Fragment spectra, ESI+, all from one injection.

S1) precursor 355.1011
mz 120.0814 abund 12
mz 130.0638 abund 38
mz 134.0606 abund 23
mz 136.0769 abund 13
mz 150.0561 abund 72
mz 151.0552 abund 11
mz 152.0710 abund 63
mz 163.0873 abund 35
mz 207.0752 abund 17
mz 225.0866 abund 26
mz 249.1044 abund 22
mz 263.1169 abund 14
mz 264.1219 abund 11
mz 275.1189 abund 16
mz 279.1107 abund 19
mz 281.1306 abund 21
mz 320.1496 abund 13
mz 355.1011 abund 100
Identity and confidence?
Small ions: 152.0710 C8H10NO2+, 120.0814 C8H10N+. Commonly read as 120.0814 (phenylalanine immonium), though other structures fit. Eluted at 3.2 min.

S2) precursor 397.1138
mz 85.0286 abund 6 (C4H5O2+)
mz 86.0975 abund 4
mz 87.0064 abund 4
mz 103.0542 abund 26 (C8H7+)
mz 109.0287 abund 10 (C6H5O2+)
mz 120.0808 abund 6
mz 127.0388 abund 13 (C6H7O3+)
mz 129.0176 abund 4 (C5H5O4+)
mz 131.0489 abund 100 (C9H7O+)
mz 132.0524 abund 11
mz 145.0300 abund 5
mz 145.0502 abund 6 (C6H9O4+)
mz 147.0440 abund 40 (C9H7O2+)
mz 149.0598 abund 84 (C9H9O2+)
mz 150.0645 abund 10
mz 159.0289 abund 12 (C6H7O5+)
mz 161.0590 abund 5 (C10H9O2+)
mz 177.0558 abund 11
Identity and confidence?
Ion C18H21O10+, likely [M+H]+ of C18H20O10; structure open. (p = 0.72). Eluted at 3.2 min.
Structure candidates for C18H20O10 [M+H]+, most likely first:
O=C(O)CC(=O)OCC1OC(OC(=O)C=Cc2ccccc2)C(O)C(O)C1O (in silico) (17%)
not listed (83%)

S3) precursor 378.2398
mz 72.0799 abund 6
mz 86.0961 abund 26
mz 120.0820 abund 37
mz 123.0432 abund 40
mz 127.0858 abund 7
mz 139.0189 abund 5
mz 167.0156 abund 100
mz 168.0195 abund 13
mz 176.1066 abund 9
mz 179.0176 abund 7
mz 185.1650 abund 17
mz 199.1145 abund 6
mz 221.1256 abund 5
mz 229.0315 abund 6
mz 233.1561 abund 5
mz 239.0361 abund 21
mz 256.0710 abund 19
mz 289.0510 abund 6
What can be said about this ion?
Ion formula probably C20H32N3O4+. Much of the strong signal is not assigned to this ion. Eluted at 3.9 min.

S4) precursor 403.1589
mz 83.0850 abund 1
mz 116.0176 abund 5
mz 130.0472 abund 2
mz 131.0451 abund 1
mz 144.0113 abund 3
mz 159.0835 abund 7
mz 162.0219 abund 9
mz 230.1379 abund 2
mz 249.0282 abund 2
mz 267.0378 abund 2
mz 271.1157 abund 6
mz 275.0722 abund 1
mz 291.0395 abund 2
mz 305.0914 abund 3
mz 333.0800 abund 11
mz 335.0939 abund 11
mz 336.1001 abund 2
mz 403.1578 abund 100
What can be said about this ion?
Ion C16H28NaO10+, likely [M+Na]+ of C16H28O10; structure open. Eluted at 2.9 min.

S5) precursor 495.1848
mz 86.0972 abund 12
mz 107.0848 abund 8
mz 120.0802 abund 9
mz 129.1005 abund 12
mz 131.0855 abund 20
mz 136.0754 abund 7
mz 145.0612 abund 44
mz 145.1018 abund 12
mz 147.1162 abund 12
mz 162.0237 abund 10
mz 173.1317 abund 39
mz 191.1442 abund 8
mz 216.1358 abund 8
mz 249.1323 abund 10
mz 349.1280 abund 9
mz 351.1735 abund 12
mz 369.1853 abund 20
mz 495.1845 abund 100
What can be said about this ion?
Small ions: 173.1317 C13H17+, 147.1162 C11H15+, 145.1018 C11H13+, 145.0612 C5H9N2O3+, 131.0855 C10H11+, 120.0802 C8H10N+, 107.0848 C8H11+, 86.0972 C5H12N+. Commonly read as 120.0802 (phenylalanine immonium), 86.0972 (leucine or isoleucine immonium), though other structures fit. Eluted at 4.1 min.

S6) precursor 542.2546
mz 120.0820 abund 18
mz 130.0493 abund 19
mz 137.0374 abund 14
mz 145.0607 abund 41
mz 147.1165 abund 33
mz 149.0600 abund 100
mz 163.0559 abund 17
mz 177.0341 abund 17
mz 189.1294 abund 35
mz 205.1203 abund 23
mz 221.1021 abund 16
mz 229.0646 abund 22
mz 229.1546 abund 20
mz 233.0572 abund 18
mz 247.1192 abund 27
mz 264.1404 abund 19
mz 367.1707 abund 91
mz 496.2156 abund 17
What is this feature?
Small ions: 147.1165 C11H15+, 145.0607 C5H9N2O3+, 130.0493 C5H8NO3+. Eluted at 4.3 min.

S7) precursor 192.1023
mz 103.0547 abund 9 (C8H7+ (C3H7NO2 lost))
mz 106.0679 abund 5
mz 107.0716 abund 8
mz 108.0798 abund 18 (C7H10N+ (C4H4O2 lost))
mz 134.0605 abund 43 (C8H8NO+ (C3H6O lost))
mz 135.0404 abund 7
mz 135.0645 abund 5
mz 149.0845 abund 32 (C9H11NO+•)
mz 150.0919 abund 76 (C9H12NO+ (C2H2O lost))
mz 175.1135 abund 6
mz 181.0724 abund 6
mz 192.1021 abund 100 (C11H14NO2+ precursor)
Annotation?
Composition C11H14NO2+; not identified further. A better scan would help confirm this. (p = 0.98). Eluted at 2.7 min.

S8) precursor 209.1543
mz 91.0539 abund 16 (C7H7+ (C6H14O2 lost))
mz 95.0848 abund 11 (C7H11+ (C6H10O2 lost))
mz 105.0692 abund 41 (C8H9+ (C5H12O2 lost))
mz 107.0846 abund 25 (C8H11+ (C5H10O2 lost))
mz 109.0661 abund 21
mz 119.0843 abund 23
mz 121.0627 abund 9
mz 121.1013 abund 47 (C9H13+ (C4H8O2 lost))
mz 123.0793 abund 16
mz 133.1005 abund 17 (C10H13+ (C3H8O2 lost))
mz 135.0811 abund 11 (C9H11O+ (C4H10O lost))
mz 137.0963 abund 11 (C9H13O+ (C4H8O lost))
mz 147.1136 abund 9
mz 149.0951 abund 54
mz 149.1315 abund 12
mz 151.1122 abund 100 (C10H15O+ (C3H6O lost))
mz 152.1151 abund 12
mz 165.1292 abund 16
What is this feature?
Ion formula probably C13H21O2+. May be an in-source fragment. (p = 0.60). Eluted at 4.0 min.

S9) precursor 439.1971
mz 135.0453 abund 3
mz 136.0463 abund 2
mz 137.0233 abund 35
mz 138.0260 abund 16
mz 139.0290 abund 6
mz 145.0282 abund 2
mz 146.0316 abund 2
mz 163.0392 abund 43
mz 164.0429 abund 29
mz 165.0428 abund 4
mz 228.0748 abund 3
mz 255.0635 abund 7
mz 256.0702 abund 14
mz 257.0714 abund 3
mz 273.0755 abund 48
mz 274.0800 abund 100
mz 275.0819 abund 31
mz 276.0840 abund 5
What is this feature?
Composition C22H31O9+; not identified further. A better scan would help confirm this. Much of the strong signal is not assigned to this ion. Eluted at 4.3 min.

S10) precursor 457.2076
mz 121.1016 abund 18 (C9H13+)
mz 125.0955 abund 14 (C8H13O+)
mz 127.0395 abund 16 (C6H7O3+)
mz 133.1014 abund 21 (C10H13+)
mz 135.0797 abund 15 (C9H11O+)
mz 137.0955 abund 29 (C9H13O+)
mz 149.0955 abund 14 (C10H13O+)
mz 149.1326 abund 32 (C11H17+)
mz 151.1128 abund 100 (C10H15O+)
mz 159.0283 abund 13 (C6H7O5+)
mz 163.1478 abund 12 (C12H19+)
mz 165.1278 abund 20 (C11H17O+)
mz 173.1331 abund 16 (C13H17+)
mz 174.1046 abund 23 (C12H14O+•)
mz 189.1270 abund 34 (C13H17O+)
mz 191.1435 abund 81 (C13H19O+)
mz 192.1481 abund 15
mz 209.1542 abund 85 (C13H21O2+)
Best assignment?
Composition C22H33O10+; not identified further. A better scan would help confirm this. (p = 0.94). Eluted at 4.3 min.

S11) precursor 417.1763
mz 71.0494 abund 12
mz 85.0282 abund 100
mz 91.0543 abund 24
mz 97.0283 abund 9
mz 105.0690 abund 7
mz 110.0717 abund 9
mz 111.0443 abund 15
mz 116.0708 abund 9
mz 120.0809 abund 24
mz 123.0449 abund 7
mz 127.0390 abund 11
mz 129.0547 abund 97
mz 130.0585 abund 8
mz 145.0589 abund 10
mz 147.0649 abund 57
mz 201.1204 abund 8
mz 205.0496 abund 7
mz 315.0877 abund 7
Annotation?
Small ions: 129.0547 C6H9O3+, 127.0390 C6H7O3+, 120.0809 C8H10N+, 116.0708 C5H10NO2+, 111.0443 C6H7O2+, 97.0283 C5H5O2+, 91.0543 C7H7+, 85.0282 C4H5O2+, 71.0494 C4H7O+. Commonly read as 120.0809 (phenylalanine immonium), 91.0543 (benzyl or tropylium), though other structures fit. Eluted at 3.3 min.

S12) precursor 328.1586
mz 69.0335 abund 29 (C4H5O+)
mz 76.0224 abund 6 (C2H6NS+)
mz 86.0968 abund 7 (C5H12N+)
mz 109.0279 abund 7 (C6H5O2+)
mz 109.1013 abund 35 (C8H13+)
mz 113.0056 abund 21 (C5H5OS+)
mz 137.0611 abund 7
mz 137.0971 abund 12 (C9H13O+ (C7H13NO3S lost))
mz 139.1118 abund 63 (C9H15O+ (C7H11NO3S lost))
mz 144.0472 abund 12 (C6H10NOS+ (C10H16O3 lost))
mz 151.0758 abund 38 (C9H11O2+ (C7H15NO2S lost))
mz 173.1299 abund 7
mz 183.0480 abund 100 (C9H11O2S+ (C7H15NO2 lost))
mz 184.0520 abund 8
mz 189.1270 abund 9 (C13H17O+ (C3H9NO3S lost))
mz 190.0535 abund 8 (C7H12NO3S+ (C9H14O lost))
mz 207.1389 abund 39 (C13H19O2+ (C3H7NO2S lost))
mz 239.1116 abund 26
What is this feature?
Ion formula probably C16H26NO4S+. (p = 0.54). Eluted at 3.5 min.

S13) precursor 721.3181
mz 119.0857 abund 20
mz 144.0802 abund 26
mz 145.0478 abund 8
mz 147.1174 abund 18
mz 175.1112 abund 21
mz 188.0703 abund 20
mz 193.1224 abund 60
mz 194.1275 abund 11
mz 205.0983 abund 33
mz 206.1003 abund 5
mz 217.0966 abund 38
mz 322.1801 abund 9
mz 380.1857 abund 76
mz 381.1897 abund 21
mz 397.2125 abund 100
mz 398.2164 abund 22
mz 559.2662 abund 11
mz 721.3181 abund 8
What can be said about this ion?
Mass differences fit C6H10O5 to 559.2662, C12H20O10 to 397.2125. Small ions: 147.1174 C11H15+, 144.0802 C10H10N+, 119.0857 C9H11+. Candidate ion formulas, none certain: C33H50N2NaO14+, score 0.13. Eluted at 4.2 min.

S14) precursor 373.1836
mz 85.0271 abund 5
mz 87.0074 abund 8 (C3H3O3+)
mz 97.0302 abund 5
mz 99.0441 abund 5 (C5H7O2+)
mz 101.0605 abund 8 (C5H9O2+)
mz 109.0288 abund 12 (C6H5O2+)
mz 110.0720 abund 3
mz 127.0386 abund 21 (C6H7O3+)
mz 129.0096 abund 3
mz 129.0551 abund 100 (C6H9O3+)
mz 145.0501 abund 4
mz 149.0594 abund 4 (C9H9O2+)
mz 159.0290 abund 5 (C6H7O5+)
mz 171.0645 abund 7 (C8H11O4+)
mz 193.1207 abund 4 (C10H18NaO2+ (C6H12O6 lost))
mz 201.0380 abund 5 (C6H10NaO6+ (C10H20O2 lost))
mz 203.0505 abund 8
mz 373.1843 abund 24 (C16H30NaO8+ precursor)
Best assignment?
Ion C16H30NaO8+, likely [M+Na]+ of C16H30O8; structure open. A better scan would help confirm this. (p = 0.90). Eluted at 2.8 min.

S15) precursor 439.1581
mz 116.0701 abund 4
mz 131.0488 abund 45 (C9H7O+)
mz 148.0526 abund 44 (C9H8O2+•)
mz 149.0575 abund 3
mz 161.0607 abund 5 (C10H9O2+)
mz 162.0681 abund 4
mz 163.0753 abund 41 (C10H11O2+)
mz 164.0786 abund 8
mz 177.0559 abund 4
mz 185.0567 abund 27 (C10H10NaO2+)
mz 186.0630 abund 4
mz 203.0542 abund 12 (C8H11O6+)
mz 237.1112 abund 3 (C13H17O4+)
mz 259.0934 abund 15 (C13H16NaO4+ (C6H12O6 lost))
mz 260.0994 abund 4
mz 261.1094 abund 7 (C13H18NaO4+ (C6H10O6 lost))
mz 364.1130 abund 6 (C16H21NaO8+•)
mz 439.1575 abund 100 (C19H28NaO10+ precursor)
Best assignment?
Ion C19H28NaO10+, likely [M+Na]+ of C19H28O10; structure open. A better scan would help confirm this. (p = 0.85). Eluted at 2.9 min.
Structure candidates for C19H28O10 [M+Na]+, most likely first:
COc1cc(C=CCO)ccc1OC(CO)COC1OC(CO)C(O)C(O)C1O (33%)
not listed (67%)

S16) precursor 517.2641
mz 123.0426 abund 9
mz 133.1012 abund 34 (C10H13+)
mz 135.0804 abund 68 (C9H11O+)
mz 137.0246 abund 8
mz 137.0962 abund 26 (C9H13O+)
mz 145.0496 abund 8 (C6H9O4+)
mz 149.1341 abund 13
mz 151.1123 abund 23 (C10H15O+)
mz 162.0227 abund 11
mz 165.1265 abund 19 (C11H17O+)
mz 173.1341 abund 10
mz 179.0485 abund 13 (C13H7O+)
mz 191.1088 abund 8
mz 191.1434 abund 61 (C13H19O+)
mz 209.1542 abund 100 (C13H21O2+)
mz 210.1587 abund 18
mz 273.1129 abund 10 (C16H17O4+)
mz 301.0179 abund 16
Annotation?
Ion C25H41O11+, likely [M+H]+ of C25H40O11; structure open. (p = 0.82). Eluted at 4.0 min.
Structure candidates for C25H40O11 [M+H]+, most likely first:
Gusanlungionoside A, CC1=CC(=O)CC(C)(C)C1C=CC(C)OC1OC(CO)C(O)C(O)C1OC1OC(C)C(O)C(O)C1O (16%)
Eriojaposide B, CC1=CC(=O)CC(C)(C)C1C=CC(C)OC1OC(COC2OC(C)C(O)C(O)C2O)C(O)C(O)C1O (9%)
not listed (75%)

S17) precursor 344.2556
mz 72.0806 abund 18 (C4H10N+)
mz 86.0963 abund 100 (C5H12N+)
mz 98.9752 abund 10
mz 116.9857 abund 7
mz 132.0996 abund 6
mz 135.1177 abund 6 (C10H15+)
mz 158.9968 abund 15
mz 173.0112 abund 7
mz 177.0086 abund 18
mz 185.1646 abund 93 (C10H21N2O+ (C7H13NO3 lost))
mz 186.1678 abund 12
mz 191.0229 abund 8
mz 195.0204 abund 7
mz 202.9827 abund 7
mz 213.1605 abund 10 (C11H21N2O2+ (C6H13NO2 lost))
mz 220.9962 abund 9
mz 229.1571 abund 13 (C14H19N3+•)
mz 245.1862 abund 20 (C12H25N2O3+ (C5H9NO lost))
Best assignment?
Tentatively Val-Leu-Ile, CCC(C)C(NC(=O)C(CC(C)C)NC(=O)C(N)C(C)C)C(=O)O or a related isomer (C17H33N3O4, [M+H]+). Likely class: Polypeptides. (p = 0.51). Eluted at 3.6 min.
Structure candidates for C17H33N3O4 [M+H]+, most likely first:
Val-Ile-Ile, CCC(C)C(NC(=O)C(NC(=O)C(N)C(C)C)C(C)CC)C(=O)O (6%)
Val-Ile-Leu, CCC(C)C(NC(=O)C(N)C(C)C)C(=O)NC(CC(C)C)C(=O)O (4%)
Val-Leu-Ile, CCC(C)C(NC(=O)C(CC(C)C)NC(=O)C(N)C(C)C)C(=O)O (3%)
not listed (87%)

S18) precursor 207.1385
mz 67.0545 abund 9 (C5H7+ (C8H12O2 lost))
mz 91.0543 abund 15 (C7H7+ (C6H12O2 lost))
mz 93.0696 abund 17 (C7H9+ (C6H10O2 lost))
mz 95.0854 abund 100 (C7H11+ (C6H8O2 lost))
mz 96.0893 abund 6
mz 105.0459 abund 8
mz 105.0702 abund 24 (C8H9+ (C5H10O2 lost))
mz 107.0853 abund 15 (C8H11+ (C5H8O2 lost))
mz 117.0704 abund 6 (C9H9+ (C4H10O2 lost))
mz 119.0862 abund 28 (C9H11+ (C4H8O2 lost))
mz 121.0657 abund 9 (C8H9O+ (C5H10O lost))
mz 121.1006 abund 8 (C9H13+ (C4H6O2 lost))
mz 123.0805 abund 25 (C8H11O+ (C5H8O lost))
mz 131.0860 abund 10 (C10H11+ (C3H8O2 lost))
mz 133.1002 abund 13
mz 147.1157 abund 10
mz 149.0953 abund 25 (C10H13O+ (C3H6O lost))
mz 159.0793 abund 7
Which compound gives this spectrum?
Ion C13H19O2+, likely [M+H]+ of C13H18O2; structure open. (p = 0.81). Eluted at 3.4 min.
Structure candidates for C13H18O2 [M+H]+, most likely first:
4-Oxo-b-ionone, CC(=O)C=CC1=C(C)C(=O)CCC1(C)C (6%)
3,5,5-trimethyl-4-[(E)-3-oxobut-1-enyl]cyclohex-3-en-1-one, CC(=O)C=CC1=C(C)CC(=O)CC1(C)C (4%)
not listed (90%)

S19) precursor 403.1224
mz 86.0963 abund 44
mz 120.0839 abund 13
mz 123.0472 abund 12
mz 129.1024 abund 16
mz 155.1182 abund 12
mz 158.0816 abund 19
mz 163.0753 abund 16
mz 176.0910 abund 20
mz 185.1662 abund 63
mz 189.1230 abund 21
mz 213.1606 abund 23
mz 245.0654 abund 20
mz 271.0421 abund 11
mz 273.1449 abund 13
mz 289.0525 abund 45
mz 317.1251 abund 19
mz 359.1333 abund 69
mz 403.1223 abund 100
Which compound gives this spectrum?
Small ions: 158.0816 C7H12NO3+, 155.1182 C8H15N2O+, 129.1024 C6H13N2O+, 86.0963 C5H12N+. Commonly read as 86.0963 (leucine or isoleucine immonium), though other structures fit. Eluted at 3.4 min.

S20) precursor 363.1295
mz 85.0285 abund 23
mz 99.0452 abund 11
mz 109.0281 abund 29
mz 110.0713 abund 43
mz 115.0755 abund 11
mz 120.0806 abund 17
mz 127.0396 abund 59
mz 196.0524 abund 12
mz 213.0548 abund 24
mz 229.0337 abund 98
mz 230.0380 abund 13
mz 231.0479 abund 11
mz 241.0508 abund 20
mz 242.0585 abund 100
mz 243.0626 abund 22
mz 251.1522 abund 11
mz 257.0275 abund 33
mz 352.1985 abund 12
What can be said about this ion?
Small ions: 127.0396 C6H7O3+, 120.0806 C8H10N+, 115.0755 C6H11O2+, 110.0713 C5H8N3+, 85.0285 C4H5O2+. Commonly read as 120.0806 (phenylalanine immonium), 110.0713 (histidine immonium), though other structures fit. Eluted at 3.4 min.

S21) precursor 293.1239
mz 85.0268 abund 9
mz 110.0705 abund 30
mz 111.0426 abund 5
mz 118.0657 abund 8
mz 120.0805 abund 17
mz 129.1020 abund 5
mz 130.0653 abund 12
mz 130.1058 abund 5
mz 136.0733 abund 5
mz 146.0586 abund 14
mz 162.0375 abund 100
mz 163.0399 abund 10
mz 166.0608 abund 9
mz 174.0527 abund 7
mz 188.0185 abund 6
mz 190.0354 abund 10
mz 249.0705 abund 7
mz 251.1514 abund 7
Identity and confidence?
Small ions: 130.0653 C9H8N+, 120.0805 C8H10N+, 118.0657 C8H8N+. Commonly read as 120.0805 (phenylalanine immonium), though other structures fit. Eluted at 3.4 min.

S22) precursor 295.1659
mz 85.0272 abund 5
mz 91.0542 abund 4
mz 97.0291 abund 3
mz 119.0496 abund 28 (C8H7O+ (C7H16N2O3 lost))
mz 120.0532 abund 2
mz 127.0396 abund 3
mz 133.0503 abund 5 (C5H9O4+ (C10H14N2 lost))
mz 145.0298 abund 2
mz 147.0439 abund 54 (C9H7O2+ (C6H16N2O2 lost))
mz 148.0484 abund 5
mz 157.0402 abund 7 (C9H5N2O+ (C6H18O3 lost))
mz 164.0493 abund 2
mz 175.0391 abund 100
mz 176.0431 abund 10
mz 177.0478 abund 2
mz 179.0695 abund 6 (C10H11O3+ (C5H12N2O lost))
mz 207.0655 abund 94 (C11H11O4+ (C4H12N2 lost))
mz 208.0686 abund 8
Identity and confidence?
Composition C15H23N2O4+; not identified further. (p = 0.99). Eluted at 2.8 min.

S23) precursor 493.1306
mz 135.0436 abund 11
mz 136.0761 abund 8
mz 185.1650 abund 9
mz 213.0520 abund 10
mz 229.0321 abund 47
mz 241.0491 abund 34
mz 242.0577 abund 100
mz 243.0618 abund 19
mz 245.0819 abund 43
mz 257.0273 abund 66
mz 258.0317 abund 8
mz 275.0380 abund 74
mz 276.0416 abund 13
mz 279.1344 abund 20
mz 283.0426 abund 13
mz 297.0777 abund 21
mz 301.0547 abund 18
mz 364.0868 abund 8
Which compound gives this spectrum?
Small ions: 136.0761 C8H10NO+. Eluted at 3.5 min.

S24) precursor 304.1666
mz 72.0801 abund 7 (C4H10N+)
mz 84.0814 abund 5 (C5H10N+)
mz 86.0958 abund 4
mz 110.0702 abund 3
mz 118.0641 abund 2
mz 129.0990 abund 2
mz 130.0648 abund 6 (C9H8N+ (C7H14N2O3 lost))
mz 132.0785 abund 5
mz 136.0746 abund 2
mz 144.0804 abund 12 (C10H10N+ (C6H12N2O3 lost))
mz 146.0600 abund 40 (C9H8NO+ (C7H14N2O2 lost))
mz 147.0626 abund 5
mz 159.0918 abund 15 (C10H11N2+ (C6H11NO3 lost))
mz 165.0374 abund 3
mz 170.0656 abund 2
mz 188.0713 abund 100 (C11H10NO2+ (C5H12N2O lost))
mz 189.0742 abund 16
mz 205.0973 abund 11 (C11H13N2O2+ (C5H9NO lost))
What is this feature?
Tentatively Val-trp, CC(C)C(N)C(=O)NC(Cc1c[nH]c2ccccc12)C(=O)O or a related isomer (C16H21N3O3, [M+H]+). Likely class: Carboxylic acids and derivatives. (p = 0.63). Eluted at 2.9 min.
Structure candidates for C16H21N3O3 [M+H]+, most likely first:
Val-trp, CC(C)C(N)C(=O)NC(Cc1c[nH]c2ccccc12)C(=O)O (63%)
2-(2-aminopentanoylamino)-3-(1H-indol-3-yl)propanoic acid, CCCC(N)C(=O)NC(Cc1c[nH]c2ccccc12)C(=O)O (7%)
tryptophylvaline, CC(C)C(NC(=O)C(N)Cc1c[nH]c2ccccc12)C(=O)O (4%)
not listed (26%)

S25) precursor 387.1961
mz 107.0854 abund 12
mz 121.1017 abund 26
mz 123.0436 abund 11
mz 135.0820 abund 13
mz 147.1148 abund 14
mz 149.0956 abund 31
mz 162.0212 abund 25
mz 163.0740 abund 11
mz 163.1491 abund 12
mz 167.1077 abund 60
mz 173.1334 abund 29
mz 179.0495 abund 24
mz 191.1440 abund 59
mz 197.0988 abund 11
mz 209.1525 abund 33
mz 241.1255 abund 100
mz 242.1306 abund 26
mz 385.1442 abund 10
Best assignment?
Small ions: 121.1017 C9H13+, 107.0854 C8H11+. Eluted at 3.4 min.

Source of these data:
Source given for the study: food metagenome
MS platform: maXis
Sample: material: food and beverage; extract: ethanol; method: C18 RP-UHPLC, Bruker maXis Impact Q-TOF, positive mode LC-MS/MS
Data set: Global Foodomics dataset 3500
